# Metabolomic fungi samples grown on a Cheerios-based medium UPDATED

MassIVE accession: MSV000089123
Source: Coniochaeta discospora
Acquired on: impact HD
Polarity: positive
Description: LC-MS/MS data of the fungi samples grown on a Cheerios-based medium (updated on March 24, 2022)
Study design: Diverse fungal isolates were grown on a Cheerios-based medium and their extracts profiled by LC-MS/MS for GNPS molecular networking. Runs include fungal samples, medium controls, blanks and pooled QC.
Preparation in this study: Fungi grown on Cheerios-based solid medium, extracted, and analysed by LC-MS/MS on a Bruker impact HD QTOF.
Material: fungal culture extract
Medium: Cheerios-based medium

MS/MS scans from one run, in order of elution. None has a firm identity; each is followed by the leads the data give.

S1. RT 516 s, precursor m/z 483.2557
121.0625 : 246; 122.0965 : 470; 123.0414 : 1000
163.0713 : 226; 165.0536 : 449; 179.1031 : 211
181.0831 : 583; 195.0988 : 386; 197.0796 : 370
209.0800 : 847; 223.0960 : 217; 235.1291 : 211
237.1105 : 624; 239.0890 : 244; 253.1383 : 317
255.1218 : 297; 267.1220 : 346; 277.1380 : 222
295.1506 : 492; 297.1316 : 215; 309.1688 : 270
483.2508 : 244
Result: Tentative composition C23H40NaO9+. This scan alone may not settle the call.

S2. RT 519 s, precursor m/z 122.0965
75.0299 : 32; 79.0543 : 155 [C6H7+ (loss of C2H5N)]; 105.0435 : 65
106.0663 : 161 [C7H8N+ (loss of CH4)]; 107.0735 : 154 [C7H9N+•]; 108.0768 : 40
120.0798 : 147; 122.0964 : 1000 [precursor]
Result: Ion C8H12N+, likely [M+H]+ of C8H11N; structure open. This scan alone may not settle the call. (p = 0.83).
Chance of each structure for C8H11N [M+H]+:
17% 2,4,6-Trimethylpyridine, Cc1cc(C)nc(C)c1
3% 3,5-Xylidine, Cc1cc(C)cc(N)c1
3% 2,3-Xylidine, Cc1cccc(N)c1C
3% 2,4-Dimethylaniline, Cc1ccc(N)c(C)c1
74% other

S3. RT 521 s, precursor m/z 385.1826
121.0625 : 129 [C6H10NaO+]; 123.0425 : 477; 137.0573 : 189 [C6H10NaO2+]
163.0746 : 82; 164.0793 : 62; 165.0529 : 81 [C7H10NaO3+]
179.0674 : 167 [C8H12NaO3+]; 179.1031 : 139; 181.0832 : 254 [C8H14NaO3+]
183.0624 : 362 [C7H12NaO4+]; 193.0850 : 109; 195.0968 : 102
197.0773 : 152; 197.1148 : 133 [C9H18NaO3+]; 209.0831 : 91
223.0926 : 130; 237.1108 : 147 [C11H18NaO4+]; 253.1053 : 112 [C11H18NaO5+]
255.1196 : 1000; 256.1220 : 83; 383.2437 : 66
385.1851 : 80 [precursor]
Result: Tentative composition C17H30NaO8+. (p = 0.60)

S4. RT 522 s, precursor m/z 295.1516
80.0266 : 67; 123.0431 : 259; 137.0604 : 72 [C8H9O2+]
162.1287 : 74; 164.1115 : 70; 179.0680 : 1000 [C8H12NaO3+]
179.1026 : 90; 181.0806 : 96; 183.0685 : 67
191.1029 : 162; 195.0987 : 303 [C9H16NaO3+]; 205.0819 : 97
209.0778 : 82; 223.0909 : 69; 235.0933 : 169
235.1317 : 190 [C12H20NaO3+ (loss of C2H4O2)]; 237.1103 : 968 [C11H18NaO4+ (loss of C3H6O)]; 238.1141 : 68
277.1353 : 80; 293.1340 : 330; 293.1714 : 214
295.1519 : 356 [precursor]
Result: Ion C14H24NaO5+, likely [M+Na]+ of C14H24O5; structure open. This scan alone may not settle the call. (p = 0.71)

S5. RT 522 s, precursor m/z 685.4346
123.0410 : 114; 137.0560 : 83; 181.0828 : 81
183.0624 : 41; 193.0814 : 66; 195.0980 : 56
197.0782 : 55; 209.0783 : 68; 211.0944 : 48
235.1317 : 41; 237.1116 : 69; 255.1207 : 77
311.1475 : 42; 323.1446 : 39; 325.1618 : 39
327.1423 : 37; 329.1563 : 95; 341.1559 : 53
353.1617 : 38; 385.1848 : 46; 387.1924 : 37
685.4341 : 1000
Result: Tentative composition C42H63NaO4P+. This ion alone may not settle the call.

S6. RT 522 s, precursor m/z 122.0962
79.0534 : 117; 81.0686 : 37; 82.0744 : 30
95.0525 : 25; 105.0441 : 33; 106.0648 : 277 [C7H8N+ (loss of CH4)]
107.0729 : 249 [C7H9N+•]; 120.0806 : 90; 122.0963 : 1000 [precursor]
Result: Ion C8H12N+, likely [M+H]+ of C8H11N; structure open. (p = 0.89).
Chance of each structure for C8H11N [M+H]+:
21% 2,4,6-Trimethylpyridine, Cc1cc(C)nc(C)c1
4% 3,5-Xylidine, Cc1cc(C)cc(N)c1
3% 2,3-Xylidine, Cc1cccc(N)c1C
3% 2,4-Dimethylaniline, Cc1ccc(N)c(C)c1
69% other

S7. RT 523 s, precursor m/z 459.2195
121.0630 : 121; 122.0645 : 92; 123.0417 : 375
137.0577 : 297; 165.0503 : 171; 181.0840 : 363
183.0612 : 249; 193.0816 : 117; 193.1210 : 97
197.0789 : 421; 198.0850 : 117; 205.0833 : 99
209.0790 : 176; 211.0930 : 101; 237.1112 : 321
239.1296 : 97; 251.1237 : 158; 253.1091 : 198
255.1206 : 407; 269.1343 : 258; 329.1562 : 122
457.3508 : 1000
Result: Probably not a sample metabolite as such: magnesium adduct ion, MgC16H38N3O8Cl+. (p = 0.85)

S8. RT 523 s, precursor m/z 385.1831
121.0621 : 299 [C6H10NaO+]; 123.0411 : 471; 124.0459 : 81
137.0573 : 250 [C6H10NaO2+]; 138.0647 : 159; 164.0808 : 117
165.0494 : 77; 179.0676 : 204 [C8H12NaO3+]; 179.1052 : 100 [C9H16NaO2+]
181.0820 : 337; 183.0638 : 544 [C7H12NaO4+]; 195.0961 : 101
197.0781 : 245 [C8H14NaO4+]; 223.0939 : 99 [C10H16NaO4+]; 225.0738 : 90 [C9H14NaO5+]
237.1087 : 118; 251.0883 : 99; 251.1270 : 86
253.1380 : 88; 255.1203 : 1000 [C11H20NaO5+]; 311.1437 : 82
385.1870 : 88 [precursor]
Result: Tentative composition C17H30NaO8+. (p = 0.60)

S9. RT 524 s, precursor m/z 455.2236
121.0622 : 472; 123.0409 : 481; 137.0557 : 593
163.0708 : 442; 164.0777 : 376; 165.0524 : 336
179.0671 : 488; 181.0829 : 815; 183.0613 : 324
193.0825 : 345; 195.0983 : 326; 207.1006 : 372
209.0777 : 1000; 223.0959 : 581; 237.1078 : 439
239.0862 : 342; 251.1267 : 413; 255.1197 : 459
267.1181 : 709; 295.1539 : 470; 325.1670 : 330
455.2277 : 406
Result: Tentative composition C21H36NaO9+. This scan alone may not settle the call.

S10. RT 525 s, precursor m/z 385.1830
121.0609 : 283; 123.0414 : 627; 137.0572 : 334 [C6H10NaO2+]
138.0658 : 137; 165.0503 : 201; 179.0728 : 84
181.0829 : 350; 183.0640 : 734 [C7H12NaO4+]; 193.0860 : 91 [C11H13O3+]
195.0965 : 129; 197.0783 : 190 [C8H14NaO4+]; 209.0797 : 93
221.1152 : 86 [C11H18NaO3+]; 223.0925 : 166; 235.1317 : 124 [C12H20NaO3+]
237.1080 : 198; 251.1246 : 125; 255.1201 : 1000 [C11H20NaO5+]
256.1241 : 145; 269.1453 : 79; 383.1950 : 105
385.1856 : 98 [precursor]
Result: Tentative composition C17H30NaO8+. (p = 0.60)

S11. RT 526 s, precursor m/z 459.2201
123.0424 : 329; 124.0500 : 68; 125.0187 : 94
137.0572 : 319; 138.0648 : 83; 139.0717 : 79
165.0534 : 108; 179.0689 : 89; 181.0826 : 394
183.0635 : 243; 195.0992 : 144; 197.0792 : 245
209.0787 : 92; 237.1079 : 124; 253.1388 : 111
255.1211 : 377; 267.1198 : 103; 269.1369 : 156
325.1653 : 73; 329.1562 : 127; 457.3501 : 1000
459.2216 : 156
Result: Probably not a sample metabolite as such: magnesium adduct ion, MgC16H38N3O8Cl+. (p = 0.85)

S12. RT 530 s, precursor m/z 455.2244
121.0621 : 238 [C6H10NaO+]; 123.0411 : 1000; 137.0574 : 318 [C6H10NaO2+]
163.0744 : 247; 179.1042 : 239 [C9H16NaO2+]; 181.0844 : 539 [C8H14NaO3+]
183.0646 : 229; 193.0834 : 245 [C9H14NaO3+]; 209.0791 : 961
211.0990 : 233; 223.0941 : 442 [C10H16NaO4+]; 237.1105 : 464 [C11H18NaO4+]
251.0918 : 205; 251.1241 : 340; 253.1063 : 230
255.1225 : 277 [C13H19O5+]; 267.1226 : 592 [C14H19O5+]; 295.1491 : 378
323.1467 : 336 [C15H24NaO6+]; 325.1639 : 473 [C15H26NaO6+]; 453.2086 : 242
455.2188 : 207
Result: Tentative composition C21H36NaO9+. This scan alone may not settle the call. (p = 0.58)

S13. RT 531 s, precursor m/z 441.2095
123.0420 : 1000; 137.0579 : 420 [C6H10NaO2+]; 179.0683 : 231 [C8H12NaO3+]
181.0835 : 385 [C8H14NaO3+]; 183.0630 : 253 [C7H12NaO4+]; 193.0816 : 245
195.0994 : 302 [C9H16NaO3+]; 197.0796 : 214 [C8H14NaO4+]; 209.0786 : 344
223.0974 : 181 [C12H15O4+]; 235.1330 : 293 [C14H19O3+]; 237.1105 : 579 [C11H18NaO4+]
237.1446 : 218; 251.0876 : 184; 253.1401 : 271
255.1228 : 442 [C13H19O5+]; 267.1203 : 201 [C12H20NaO5+]; 295.1543 : 222 [C16H23O5+]
309.1317 : 187 [C14H22NaO6+]; 311.1504 : 244 [C16H23O6+]; 439.2305 : 200
441.2121 : 259 [precursor]
Result: Ion C20H34NaO9+, likely [M+Na]+ of C20H34O9; structure open. This scan alone may not settle the call. (p = 0.79)

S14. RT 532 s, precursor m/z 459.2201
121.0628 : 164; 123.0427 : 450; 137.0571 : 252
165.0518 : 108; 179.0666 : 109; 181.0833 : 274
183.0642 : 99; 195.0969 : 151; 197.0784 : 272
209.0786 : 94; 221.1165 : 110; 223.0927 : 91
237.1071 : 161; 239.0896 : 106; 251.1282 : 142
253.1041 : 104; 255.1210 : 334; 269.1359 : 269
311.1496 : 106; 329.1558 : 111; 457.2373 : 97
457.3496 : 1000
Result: Probably not a sample metabolite as such: magnesium adduct ion, MgC16H38N3O8Cl+. (p = 0.85)

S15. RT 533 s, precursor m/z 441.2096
121.0621 : 294 [C6H10NaO+]; 123.0414 : 1000; 137.0575 : 270 [C6H10NaO2+]
163.0723 : 255; 165.0516 : 216; 179.0686 : 362 [C8H12NaO3+]
179.1057 : 197; 181.0838 : 825 [C8H14NaO3+]; 183.0629 : 249 [C7H12NaO4+]
193.0847 : 407 [C9H14NaO3+]; 195.0988 : 226 [C9H16NaO3+]; 197.0813 : 253 [C10H13O4+]
209.0787 : 403; 223.0937 : 345 [C10H16NaO4+]; 235.1311 : 262 [C12H20NaO3+]
237.1100 : 762 [C11H18NaO4+]; 237.1474 : 536 [C12H22NaO3+]; 251.1256 : 222 [C12H20NaO4+]
255.1206 : 408 [C11H20NaO5+]; 267.1187 : 292; 311.1474 : 279 [C14H24NaO6+]
439.2281 : 437
Result: Ion C20H34NaO9+, likely [M+Na]+ of C20H34O9; structure open. This scan alone may not settle the call. (p = 0.80)

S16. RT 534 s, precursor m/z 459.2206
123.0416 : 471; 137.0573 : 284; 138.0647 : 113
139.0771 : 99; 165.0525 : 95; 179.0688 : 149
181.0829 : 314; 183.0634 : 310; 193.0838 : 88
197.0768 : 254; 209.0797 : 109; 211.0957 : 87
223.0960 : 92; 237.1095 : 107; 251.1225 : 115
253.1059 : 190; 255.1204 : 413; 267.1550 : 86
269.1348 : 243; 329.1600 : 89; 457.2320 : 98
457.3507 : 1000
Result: Probably not a sample metabolite as such: magnesium adduct ion, MgC16H38N3O8Cl+. (p = 0.85)

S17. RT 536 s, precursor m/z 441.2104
121.0631 : 278 [C6H10NaO+]; 123.0425 : 1000; 137.0583 : 492 [C6H10NaO2+]
165.0528 : 243 [C7H10NaO3+]; 179.0662 : 515; 181.0844 : 696 [C8H14NaO3+]
183.0632 : 559 [C7H12NaO4+]; 193.0850 : 510; 195.0996 : 497 [C9H16NaO3+]
197.0829 : 329; 209.0785 : 423; 223.0940 : 264 [C10H16NaO4+]
235.1271 : 308; 237.1102 : 875 [C11H18NaO4+]; 237.1459 : 342 [C12H22NaO3+]
239.0882 : 274; 251.1258 : 297 [C12H20NaO4+]; 253.1050 : 230 [C11H18NaO5+]
255.1218 : 476 [C11H20NaO5+]; 267.1196 : 429; 311.1461 : 285 [C14H24NaO6+]
439.2336 : 367
Result: Ion C20H34NaO9+, likely [M+Na]+ of C20H34O9; structure open. This scan alone may not settle the call. (p = 0.81)

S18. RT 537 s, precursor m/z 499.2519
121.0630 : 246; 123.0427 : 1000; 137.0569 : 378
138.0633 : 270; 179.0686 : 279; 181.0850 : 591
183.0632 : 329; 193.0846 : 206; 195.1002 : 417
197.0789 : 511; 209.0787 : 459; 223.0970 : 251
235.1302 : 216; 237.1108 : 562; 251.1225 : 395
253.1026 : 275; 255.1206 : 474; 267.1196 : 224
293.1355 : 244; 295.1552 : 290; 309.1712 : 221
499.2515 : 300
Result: Formula: undetermined. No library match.

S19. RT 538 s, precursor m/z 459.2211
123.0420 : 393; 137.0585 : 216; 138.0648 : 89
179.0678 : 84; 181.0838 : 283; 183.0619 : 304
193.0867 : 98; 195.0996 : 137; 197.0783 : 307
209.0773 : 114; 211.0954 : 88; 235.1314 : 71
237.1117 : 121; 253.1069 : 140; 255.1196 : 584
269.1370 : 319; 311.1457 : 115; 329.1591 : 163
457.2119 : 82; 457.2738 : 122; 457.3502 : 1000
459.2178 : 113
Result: Probably not a sample metabolite as such: magnesium adduct ion, MgC16H38N3O8Cl+. (p = 0.85)

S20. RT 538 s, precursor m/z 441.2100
123.0413 : 1000; 137.0582 : 481 [C6H10NaO2+]; 177.0921 : 272 [C11H13O2+]
179.1042 : 300 [C9H16NaO2+]; 181.0849 : 587 [C8H14NaO3+]; 183.0630 : 521 [C7H12NaO4+]
193.0830 : 492 [C9H14NaO3+]; 195.0980 : 342; 197.0767 : 244
209.0791 : 539; 223.0918 : 224; 235.1280 : 232
237.1085 : 755; 237.1456 : 344; 251.0909 : 231
251.1265 : 263 [C12H20NaO4+]; 255.1229 : 541 [C13H19O5+]; 267.1216 : 328 [C12H20NaO5+]
295.1507 : 314; 311.1452 : 300; 439.2293 : 300
441.2130 : 328 [precursor]
Result: Ion C20H34NaO9+, likely [M+Na]+ of C20H34O9; structure open. This scan alone may not settle the call. (p = 0.81)

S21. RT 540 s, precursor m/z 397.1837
123.0423 : 817; 123.0814 : 174 [C8H11O+]; 137.0559 : 220
164.0837 : 197 [C10H12O2+•]; 177.0899 : 189 [C9H14NaO2+]; 179.1043 : 218 [C9H16NaO2+]
181.0854 : 435 [C10H13O3+]; 183.0634 : 254 [C7H12NaO4+]; 193.0867 : 391 [C11H13O3+]
195.0983 : 173; 205.0840 : 241 [C10H14NaO3+]; 207.0995 : 429 [C10H16NaO3+]
209.0785 : 1000; 211.0951 : 228 [C9H16NaO4+]; 223.0960 : 442
237.1128 : 301 [C13H17O4+]; 251.0898 : 239 [C11H16NaO5+]; 251.1242 : 203
267.1200 : 664 [C12H20NaO5+]; 395.1687 : 269; 395.2041 : 262
397.1830 : 375 [precursor]
Result: Ion C18H30NaO8+, likely [M+Na]+ of C18H30O8; structure open. This scan alone may not settle the call. (p = 0.81)

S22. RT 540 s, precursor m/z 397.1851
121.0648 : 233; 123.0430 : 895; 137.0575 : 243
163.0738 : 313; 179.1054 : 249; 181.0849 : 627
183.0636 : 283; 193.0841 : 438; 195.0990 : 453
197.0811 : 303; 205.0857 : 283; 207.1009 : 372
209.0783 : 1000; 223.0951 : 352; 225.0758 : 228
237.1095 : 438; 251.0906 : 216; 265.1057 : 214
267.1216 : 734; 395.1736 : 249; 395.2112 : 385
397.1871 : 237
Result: Tentative composition C20H29O8+. This scan alone may not settle the call.
